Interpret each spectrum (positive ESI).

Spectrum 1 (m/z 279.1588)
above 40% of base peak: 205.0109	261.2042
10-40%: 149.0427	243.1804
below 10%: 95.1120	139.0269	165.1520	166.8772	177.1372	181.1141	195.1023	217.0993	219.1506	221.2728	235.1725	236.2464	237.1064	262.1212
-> The ion is C16H23O4+. This scan alone may not settle the call. Much of the strong signal is not assigned to this ion. RT 5186 s.

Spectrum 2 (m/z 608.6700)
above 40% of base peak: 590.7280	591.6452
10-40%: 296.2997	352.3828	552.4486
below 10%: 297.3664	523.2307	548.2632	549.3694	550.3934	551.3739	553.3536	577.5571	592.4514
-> Likely inorganic or metal-containing ion. Confidence 0.80. RT 5184 s.

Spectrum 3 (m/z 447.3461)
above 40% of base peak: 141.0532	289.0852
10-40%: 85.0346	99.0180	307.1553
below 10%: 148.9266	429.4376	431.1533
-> Tentative composition C28H47O4+. This scan alone may not settle the call. Much of the strong signal is not assigned to this ion. RT 5183 s.

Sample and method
Organism: Homo sapiens
Mass spectrometer: LTQ Orbitrap Velos
Preparation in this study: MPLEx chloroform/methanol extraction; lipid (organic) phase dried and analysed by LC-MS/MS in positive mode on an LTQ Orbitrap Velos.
Sample metadata: time: 18 hours; treatment: MERS-CoV delta4b mutant infection; material: Calu-3 2B4 cells; method: lipidomics, positive mode
Project: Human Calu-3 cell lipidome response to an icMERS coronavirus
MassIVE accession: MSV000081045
